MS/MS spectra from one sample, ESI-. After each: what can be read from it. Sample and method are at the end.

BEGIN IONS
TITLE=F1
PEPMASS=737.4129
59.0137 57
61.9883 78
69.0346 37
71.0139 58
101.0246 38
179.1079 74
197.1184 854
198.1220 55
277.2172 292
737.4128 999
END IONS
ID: C39H61O13-; most likely C39H62O13 as [M-H]-. No structure assigned. Estimated probability 0.77. Energy setting: 27.5.
Peak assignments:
  737.4128 precursor
  277.2172 C18H29O2-
  197.1184 C11H17O3-
  179.1079 C11H15O2-
  101.0246 C4H5O3-
  71.0139 C3H3O2-
  69.0346 C4H5O-
  59.0137 C2H3O2-

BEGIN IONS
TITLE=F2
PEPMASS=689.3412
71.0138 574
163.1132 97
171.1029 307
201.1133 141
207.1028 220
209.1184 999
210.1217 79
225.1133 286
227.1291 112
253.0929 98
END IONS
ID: Best ion formula, uncertain: C33H53O15-. Estimated probability 0.81. Energy setting: 27.5.
Peak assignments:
  253.0929 C9H17O8-
  227.1291 C12H19O4-
  225.1133 C12H17O4-
  209.1184 C12H17O3-
  207.1028 C12H15O3-
  201.1133 C10H17O4-
  171.1029 C9H15O3-
  163.1132 C11H15O-
  71.0138 C3H3O2-

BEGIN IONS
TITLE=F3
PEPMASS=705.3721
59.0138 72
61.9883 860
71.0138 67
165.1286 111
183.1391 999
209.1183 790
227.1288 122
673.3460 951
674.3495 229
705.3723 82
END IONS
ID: Best ion formula, uncertain: C34H57O15-. Estimated probability 0.81. Energy setting: 27.5.
Peak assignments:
  705.3723 precursor
  673.3460 C33H53O14- (CH4O lost)
  227.1288 C12H19O4-
  209.1183 C12H17O3-
  183.1391 C11H19O2-
  165.1286 C11H17O-
  71.0138 C3H3O2-
  59.0138 C2H3O2-

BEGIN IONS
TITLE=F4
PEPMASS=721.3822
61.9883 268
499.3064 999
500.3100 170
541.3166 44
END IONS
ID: Tentative formulas, best first: C37H58N2O10P- (97% of fragment height). Energy setting: 27.5.

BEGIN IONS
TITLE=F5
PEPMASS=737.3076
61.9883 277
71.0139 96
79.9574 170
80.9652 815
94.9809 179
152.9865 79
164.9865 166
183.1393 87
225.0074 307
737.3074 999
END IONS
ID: Best ion formula, uncertain: C33H53O16S-. Estimated probability 0.77. Energy setting: 27.5.
Peak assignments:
  737.3074 precursor
  225.0074 C6H9O7S-
  183.1393 C11H19O2-
  164.9865 C4H5O5S-
  152.9865 C3H5O5S-
  94.9809 CH3O3S-
  80.9652 HO3S-
  71.0139 C3H3O2-

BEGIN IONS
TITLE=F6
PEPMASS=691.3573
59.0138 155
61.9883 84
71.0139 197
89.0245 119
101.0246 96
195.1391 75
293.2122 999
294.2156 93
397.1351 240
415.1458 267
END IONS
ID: Best ion formula, uncertain: C33H55O15-. Estimated probability 0.80. Energy setting: 27.5.
Peak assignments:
  415.1458 C15H27O13-
  397.1351 C15H25O12-
  293.2122 C18H29O3-
  195.1391 C12H19O2-
  101.0246 C4H5O3-
  89.0245 C3H5O3-
  71.0139 C3H3O2-
  59.0138 C2H3O2-

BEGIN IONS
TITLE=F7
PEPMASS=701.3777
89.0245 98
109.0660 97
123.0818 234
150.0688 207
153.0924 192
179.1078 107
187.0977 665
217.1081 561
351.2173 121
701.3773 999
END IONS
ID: C35H57O14-; most likely C35H58O14 as [M-H]-. No structure assigned. Estimated probability 0.80. Energy setting: 27.5.
Peak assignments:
  701.3773 precursor
  351.2173 C20H31O5-
  217.1081 C10H17O5-
  187.0977 C9H15O4-
  179.1078 C11H15O2-
  153.0924 C9H13O2-
  150.0688 C9H10O2-•
  123.0818 C8H11O-
  109.0660 C7H9O-
  89.0245 C3H5O3-

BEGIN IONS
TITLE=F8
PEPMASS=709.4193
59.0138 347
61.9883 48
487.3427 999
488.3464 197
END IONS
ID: [M+CH3COO]- of C36H58O10; a weak lead is Rosamultin, CC1CCC2(C(=O)OC3OC(CO)C(O)C(O)C3O)CCC3(C)C(=CCC4C5(C)CC(O)C(O)C(C)(C)C5CCC43C)C2C1(C)O or something close to it. Class: Prenol lipids. Estimated probability 0.66. Energy setting: 27.5.
Possible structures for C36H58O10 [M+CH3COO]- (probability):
  Pedunculoside, CC1CCC2(C(=O)OC3OC(CO)C(O)C(O)C3O)CCC3(C)C(=CCC4C5(C)CCC(O)C(C)(CO)C5CCC43C)C2C1(C)O 0.19
  Arjunglucoside II, CC1(C)CCC2(C(=O)OC3OC(CO)C(O)C(O)C3O)CCC3(C)C(=CCC4C5(C)CC(O)C(O)C(C)(CO)C5CCC43C)C2C1 0.17
  Rosamultin, CC1CCC2(C(=O)OC3OC(CO)C(O)C(O)C3O)CCC3(C)C(=CCC4C5(C)CC(O)C(O)C(C)(C)C5CCC43C)C2C1(C)O 0.09
  CC1(C)CCC2(C(=O)OC3OC(CO)C(O)C(O)C3O)CCC3(C)C(=CCC4C5(C)CC(O)C(O)C(C)(C)C5CCC43C)C2C1O 0.06
  CC1(C)CCC2(C(=O)OC3OC(CO)C(O)C(O)C3O)CCC3(C)C(=CCC4C5(C)CCC(O)C(C)(CO)C5CCC43C)C2C1O 0.03
  none of these 0.46
Peak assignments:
  487.3427 C30H47O5-
  59.0138 C2H3O2-

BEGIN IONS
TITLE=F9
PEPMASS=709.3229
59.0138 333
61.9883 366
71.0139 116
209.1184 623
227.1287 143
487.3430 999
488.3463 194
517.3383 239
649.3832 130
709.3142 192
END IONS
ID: Small ions: 71.0139 C3H3O2-, 59.0138 C2H3O2-. Energy setting: 27.5.

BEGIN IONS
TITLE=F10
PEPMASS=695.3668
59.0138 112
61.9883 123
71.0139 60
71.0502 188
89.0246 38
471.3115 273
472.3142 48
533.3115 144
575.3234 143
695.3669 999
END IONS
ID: Small ions: 89.0246 C3H5O3-, 71.0502 C4H7O-, 71.0139 C3H3O2-, 59.0138 C2H3O2-. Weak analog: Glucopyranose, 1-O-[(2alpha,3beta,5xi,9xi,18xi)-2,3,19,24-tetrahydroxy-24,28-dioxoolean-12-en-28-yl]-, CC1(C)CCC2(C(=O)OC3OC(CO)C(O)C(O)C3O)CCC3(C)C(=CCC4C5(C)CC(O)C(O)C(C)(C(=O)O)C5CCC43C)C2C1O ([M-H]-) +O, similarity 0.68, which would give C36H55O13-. Energy setting: 27.5.

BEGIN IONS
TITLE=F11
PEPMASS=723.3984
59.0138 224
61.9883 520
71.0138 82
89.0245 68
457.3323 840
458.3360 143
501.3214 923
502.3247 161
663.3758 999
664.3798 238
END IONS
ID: Best ion formula, uncertain: C38H59O13-. Estimated probability 0.78. Energy setting: 27.5.
Peak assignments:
  663.3758 C36H55O11- (C2H4O2 lost)
  501.3214 C30H45O6-
  457.3323 C29H45O4-
  89.0245 C3H5O3-
  71.0138 C3H3O2-
  59.0138 C2H3O2-

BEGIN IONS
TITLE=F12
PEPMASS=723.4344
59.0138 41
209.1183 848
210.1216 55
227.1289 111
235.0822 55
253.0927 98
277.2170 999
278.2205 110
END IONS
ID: Tentative formulas, best first: C38H64N2O9P- (100% of fragment height). Energy setting: 27.5.

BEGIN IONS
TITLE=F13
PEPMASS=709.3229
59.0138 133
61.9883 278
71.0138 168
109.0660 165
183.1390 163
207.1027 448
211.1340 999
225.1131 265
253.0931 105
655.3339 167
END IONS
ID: Best ion formula, uncertain: C33H54ClO14-. Estimated probability 0.56. Energy setting: 27.5.
Peak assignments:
  655.3339 C33H51O13- (H3ClO lost)
  253.0931 C9H17O8-
  225.1131 C12H17O4-
  211.1340 C12H19O3-
  207.1027 C12H15O3-
  183.1390 C11H19O2-
  109.0660 C7H9O-
  71.0138 C3H3O2-
  59.0138 C2H3O2-

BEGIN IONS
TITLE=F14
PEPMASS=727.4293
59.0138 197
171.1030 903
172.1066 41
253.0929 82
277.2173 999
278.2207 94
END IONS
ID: Small ions: 171.1030 C9H15O3-, 59.0138 C2H3O2-. Energy setting: 27.5.

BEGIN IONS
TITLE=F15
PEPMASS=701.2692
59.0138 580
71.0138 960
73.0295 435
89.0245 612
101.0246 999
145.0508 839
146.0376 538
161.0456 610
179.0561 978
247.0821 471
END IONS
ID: Small ions: 161.0456 C6H9O5-, 145.0508 C6H9O4-, 101.0246 C4H5O3-, 89.0245 C3H5O3-, 73.0295 C3H5O2-, 71.0138 C3H3O2-, 59.0138 C2H3O2-. Often a marker: 161.0456 (hexose fragment), 89.0245 (lactate); isomers are possible. Energy setting: 27.5.

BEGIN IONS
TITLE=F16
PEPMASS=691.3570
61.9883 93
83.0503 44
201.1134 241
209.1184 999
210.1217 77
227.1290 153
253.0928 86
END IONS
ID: Best ion formula, uncertain: C33H55O15-. Estimated probability 0.51. Energy setting: 27.5.
Peak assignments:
  253.0928 C9H17O8-
  227.1290 C12H19O4-
  209.1184 C12H17O3-
  201.1134 C10H17O4-
  83.0503 C5H7O-

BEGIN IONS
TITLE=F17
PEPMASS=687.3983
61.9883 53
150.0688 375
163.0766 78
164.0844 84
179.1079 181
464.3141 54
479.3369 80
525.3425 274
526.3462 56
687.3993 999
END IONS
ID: Tentative formulas, best first: C34H60N2O10P- (94% of fragment height). Energy setting: 27.5.

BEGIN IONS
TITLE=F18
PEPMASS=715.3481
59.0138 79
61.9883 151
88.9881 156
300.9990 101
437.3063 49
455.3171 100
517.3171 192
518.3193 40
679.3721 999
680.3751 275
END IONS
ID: Mass differences fit HCl to 679.3721. Small ions: 59.0138 C2H3O2-. Energy setting: 27.5.

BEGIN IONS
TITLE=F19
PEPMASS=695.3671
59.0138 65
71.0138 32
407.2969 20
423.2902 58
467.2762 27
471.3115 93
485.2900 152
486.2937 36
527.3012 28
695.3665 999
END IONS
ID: [M-H]- of C36H56O13; a weak lead is CC1(C)CCC2(C(=O)O)CCC3(C)C(=CCC4C5(C)CC(O)C(O)C(CO)(C(=O)OC6OC(CO)C(O)C(O)C6O)C5CCC43C)C2C1O or something close to it. Class: Prenol lipids. Estimated probability 0.52. Energy setting: 27.5.
Possible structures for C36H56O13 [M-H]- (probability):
  CC1(C)CCC2(C(=O)O)CCC3(C)C(=CCC4C5(C)CC(O)C(O)C(CO)(C(=O)OC6OC(CO)C(O)C(O)C6O)C5CCC43C)C2C1O 0.20
  CC1(C)CCC2(C(=O)OC3OC(CO)C(O)C(O)C3O)CCC3(C)C(=CCC4C5(C)CC(O)C(O)C(CO)(C(=O)O)C5CCC43C)C2C1O 0.03
  none of these 0.77
Peak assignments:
  695.3665 precursor
  527.3012 C31H43O7- (C5H12O6 lost)
  485.2900 C29H41O6-
  471.3115 C29H43O5-
  423.2902 C28H39O3-
  407.2969 C28H39O2-
  71.0138 C3H3O2-
  59.0138 C2H3O2-

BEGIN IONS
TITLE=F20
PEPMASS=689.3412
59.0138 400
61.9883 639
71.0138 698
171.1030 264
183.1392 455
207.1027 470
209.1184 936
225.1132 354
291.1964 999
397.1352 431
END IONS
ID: Best ion formula, uncertain: C33H53O15-. Estimated probability 0.81. Energy setting: 27.5.
Peak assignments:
  397.1352 C15H25O12-
  291.1964 C18H27O3-
  225.1132 C12H17O4-
  209.1184 C12H17O3-
  207.1027 C12H15O3-
  183.1392 C11H19O2-
  171.1030 C9H15O3-
  71.0138 C3H3O2-
  59.0138 C2H3O2-

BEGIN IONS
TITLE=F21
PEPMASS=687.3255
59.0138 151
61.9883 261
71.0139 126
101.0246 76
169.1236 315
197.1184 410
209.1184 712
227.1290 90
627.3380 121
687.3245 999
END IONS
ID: Best ion formula, uncertain: C33H51O15-. Estimated probability 0.81. Energy setting: 27.5.
Peak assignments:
  687.3245 precursor
  227.1290 C12H19O4-
  209.1184 C12H17O3-
  197.1184 C11H17O3-
  169.1236 C10H17O2-
  101.0246 C4H5O3-
  71.0139 C3H3O2-
  59.0138 C2H3O2-

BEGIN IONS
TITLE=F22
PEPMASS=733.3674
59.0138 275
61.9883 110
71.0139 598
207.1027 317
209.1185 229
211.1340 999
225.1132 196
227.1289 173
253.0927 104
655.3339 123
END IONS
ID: Small ions: 71.0139 C3H3O2-, 59.0138 C2H3O2-. Tentative formulas, best first: C34H58N2O13P- (97% of fragment height). Energy setting: 27.5.

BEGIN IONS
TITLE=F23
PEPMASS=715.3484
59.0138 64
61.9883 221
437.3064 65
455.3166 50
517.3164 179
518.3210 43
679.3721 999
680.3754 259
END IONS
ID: Mass differences fit HCl to 679.3721. Small ions: 59.0138 C2H3O2-. Energy setting: 27.5.

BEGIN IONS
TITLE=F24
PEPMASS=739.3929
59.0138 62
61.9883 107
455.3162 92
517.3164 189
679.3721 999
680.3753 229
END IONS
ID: Mass differences fit C2H4O2 to 679.3721. Small ions: 59.0138 C2H3O2-. Energy setting: 27.5.

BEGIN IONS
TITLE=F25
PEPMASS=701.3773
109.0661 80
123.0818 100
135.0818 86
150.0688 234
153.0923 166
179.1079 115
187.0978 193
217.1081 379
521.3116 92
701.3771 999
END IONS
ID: C35H57O14-; most likely C35H58O14 as [M-H]-. No structure assigned. Estimated probability 0.80. Energy setting: 27.5.
Peak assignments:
  701.3771 precursor
  521.3116 C29H45O8- (C6H12O6 lost)
  217.1081 C10H17O5-
  187.0978 C9H15O4-
  179.1079 C11H15O2-
  153.0923 C9H13O2-
  150.0688 C9H10O2-•
  135.0818 C9H11O-
  123.0818 C8H11O-
  109.0661 C7H9O-

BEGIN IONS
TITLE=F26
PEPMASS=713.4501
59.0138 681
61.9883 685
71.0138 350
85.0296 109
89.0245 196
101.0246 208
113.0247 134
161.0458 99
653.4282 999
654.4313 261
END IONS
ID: Small ions: 161.0458 C6H9O5-, 113.0247 C5H5O3-, 101.0246 C4H5O3-, 89.0245 C3H5O3-, 85.0296 C4H5O2-, 71.0138 C3H3O2-, 59.0138 C2H3O2-. Often a marker: 89.0245 (lactate); isomers are possible. Energy setting: 27.5.

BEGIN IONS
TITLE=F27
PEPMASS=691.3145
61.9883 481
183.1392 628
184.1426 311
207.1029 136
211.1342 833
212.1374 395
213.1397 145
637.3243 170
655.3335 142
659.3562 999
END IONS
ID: Unassigned. Energy setting: 27.5.

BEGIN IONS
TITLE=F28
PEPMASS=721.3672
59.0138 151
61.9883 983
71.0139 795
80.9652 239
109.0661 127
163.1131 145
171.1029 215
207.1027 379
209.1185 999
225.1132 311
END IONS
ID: Small ions: 171.1029 C9H15O3-, 163.1131 C11H15O-, 109.0661 C7H9O-, 71.0139 C3H3O2-, 59.0138 C2H3O2-. Energy setting: 27.5.

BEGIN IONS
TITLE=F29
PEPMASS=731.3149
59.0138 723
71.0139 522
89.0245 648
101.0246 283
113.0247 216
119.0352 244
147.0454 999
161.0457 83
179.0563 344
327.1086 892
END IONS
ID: Small ions: 161.0457 C6H9O5-, 119.0352 C4H7O4-, 113.0247 C5H5O3-, 101.0246 C4H5O3-, 89.0245 C3H5O3-, 71.0139 C3H3O2-, 59.0138 C2H3O2-. Often a marker: 113.0247 (hexuronic acid or hexose fragment), 89.0245 (lactate); isomers are possible. Energy setting: 27.5.

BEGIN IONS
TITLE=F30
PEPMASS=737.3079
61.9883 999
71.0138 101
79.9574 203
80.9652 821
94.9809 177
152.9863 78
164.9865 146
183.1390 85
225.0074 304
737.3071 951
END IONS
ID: Best ion formula, uncertain: C33H53O16S-. Estimated probability 0.77. Energy setting: 27.5.
Peak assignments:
  737.3071 precursor
  225.0074 C6H9O7S-
  183.1390 C11H19O2-
  164.9865 C4H5O5S-
  152.9863 C3H5O5S-
  94.9809 CH3O3S-
  80.9652 HO3S-
  71.0138 C3H3O2-

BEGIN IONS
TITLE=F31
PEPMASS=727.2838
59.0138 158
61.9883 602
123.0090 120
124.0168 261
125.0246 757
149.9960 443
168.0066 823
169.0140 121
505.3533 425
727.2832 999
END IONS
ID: Small ions: 125.0246 C6H5O3-, 59.0138 C2H3O2-. Energy setting: 27.5.

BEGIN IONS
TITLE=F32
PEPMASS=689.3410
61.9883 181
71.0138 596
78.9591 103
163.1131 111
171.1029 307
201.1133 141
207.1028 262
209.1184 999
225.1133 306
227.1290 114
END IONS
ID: Best ion formula, uncertain: C33H53O15-. Estimated probability 0.81. Energy setting: 27.5.
Peak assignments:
  227.1290 C12H19O4-
  225.1133 C12H17O4-
  209.1184 C12H17O3-
  207.1028 C12H15O3-
  201.1133 C10H17O4-
  171.1029 C9H15O3-
  163.1131 C11H15O-
  71.0138 C3H3O2-

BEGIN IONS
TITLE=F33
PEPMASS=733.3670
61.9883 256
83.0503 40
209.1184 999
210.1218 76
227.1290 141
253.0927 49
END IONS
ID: Best ion formula, uncertain: C35H57O16-. Estimated probability 0.51. Energy setting: 27.5.
Peak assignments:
  253.0927 C9H17O8-
  227.1290 C12H19O4-
  209.1184 C12H17O3-
  83.0503 C5H7O-

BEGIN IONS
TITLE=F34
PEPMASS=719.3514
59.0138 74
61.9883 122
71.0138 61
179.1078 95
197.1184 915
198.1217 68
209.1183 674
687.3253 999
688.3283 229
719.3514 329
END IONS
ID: Best ion formula, uncertain: C34H55O16-. Estimated probability 0.59. Energy setting: 27.5.
Peak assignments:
  719.3514 precursor
  687.3253 C33H51O15- (CH4O lost)
  209.1183 C12H17O3-
  197.1184 C11H17O3-
  179.1078 C11H15O2-
  71.0138 C3H3O2-
  59.0138 C2H3O2-

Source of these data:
Organism listed for the study: Quercus aliena var. acutiserrata
Mass spectrometer: Q Exactive
Data set: Reference metabolome of Quercus aliena var. acutiserrata, several tissues, redundant spectra removed
